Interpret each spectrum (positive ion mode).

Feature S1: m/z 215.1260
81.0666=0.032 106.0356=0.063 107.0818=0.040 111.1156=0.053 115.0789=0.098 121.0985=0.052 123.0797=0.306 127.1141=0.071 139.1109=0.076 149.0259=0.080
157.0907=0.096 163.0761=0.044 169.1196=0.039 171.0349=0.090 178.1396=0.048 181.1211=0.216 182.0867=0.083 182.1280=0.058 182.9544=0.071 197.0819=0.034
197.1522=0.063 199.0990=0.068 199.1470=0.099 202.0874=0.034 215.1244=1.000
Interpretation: Precursor loses CH2O2 to 169.1196. Low-mass fragments fit 111.1156 C8H15+. RT = 6.5 min

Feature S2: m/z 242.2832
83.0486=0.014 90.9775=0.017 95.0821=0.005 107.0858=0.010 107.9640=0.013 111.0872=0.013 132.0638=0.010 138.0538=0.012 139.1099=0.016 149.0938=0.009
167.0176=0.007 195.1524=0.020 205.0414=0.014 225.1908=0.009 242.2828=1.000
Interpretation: Best ion formula, uncertain: C16H36N+. A better scan would help confirm this. RT = 6.8 min

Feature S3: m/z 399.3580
296.2934=1.000 [C19H38NO+ (C4H9NO2 lost)] 297.2970=0.172 399.3576=0.115 [C23H47N2O3+ (precursor)]
Interpretation: Tentatively pendecamaine, CCCCCCCCCCCCCCCC(=O)NCCC[N+](C)(C)CC(=O)[O-] or a related isomer (C23H46N2O3, [M+H]+). Class: Carboxylic acids and derivatives. RT = 6.8 min.
Chance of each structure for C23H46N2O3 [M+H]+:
- pendecamaine, CCCCCCCCCCCCCCCC(=O)NCCC[N+](C)(C)CC(=O)[O-]: 0.48
- none of these: 0.52

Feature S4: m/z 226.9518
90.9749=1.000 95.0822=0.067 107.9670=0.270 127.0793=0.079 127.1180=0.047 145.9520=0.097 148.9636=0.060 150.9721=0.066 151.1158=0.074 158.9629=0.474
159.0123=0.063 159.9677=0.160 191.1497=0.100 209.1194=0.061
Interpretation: Likely inorganic or metal-containing ion. RT = 7.9 min

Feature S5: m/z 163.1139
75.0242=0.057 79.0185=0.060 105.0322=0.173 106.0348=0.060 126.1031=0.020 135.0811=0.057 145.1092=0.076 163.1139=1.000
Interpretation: Low-mass fragments fit 135.0811 C9H11O+, 79.0185 C5H3O+. RT = 6.5 min

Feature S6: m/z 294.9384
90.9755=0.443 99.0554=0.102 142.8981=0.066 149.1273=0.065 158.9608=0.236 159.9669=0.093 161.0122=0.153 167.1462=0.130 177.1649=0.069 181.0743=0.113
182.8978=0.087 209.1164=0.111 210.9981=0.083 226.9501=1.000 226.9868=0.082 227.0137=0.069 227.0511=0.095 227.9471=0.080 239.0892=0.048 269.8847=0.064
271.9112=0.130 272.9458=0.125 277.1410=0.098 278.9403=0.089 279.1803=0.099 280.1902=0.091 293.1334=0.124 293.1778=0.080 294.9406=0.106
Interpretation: Unassigned. RT = 8.4 min

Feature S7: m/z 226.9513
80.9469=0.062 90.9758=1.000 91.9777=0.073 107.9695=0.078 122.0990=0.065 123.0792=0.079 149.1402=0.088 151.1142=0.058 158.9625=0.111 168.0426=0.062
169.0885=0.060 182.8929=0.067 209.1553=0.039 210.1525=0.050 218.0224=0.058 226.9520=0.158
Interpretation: Likely inorganic or metal-containing ion. A better scan would help confirm this. RT = 7.4 min

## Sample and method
Acquired on: maXis
Run type: blank
Project: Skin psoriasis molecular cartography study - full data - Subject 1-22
Tags: Skin, Psoriasis
Repository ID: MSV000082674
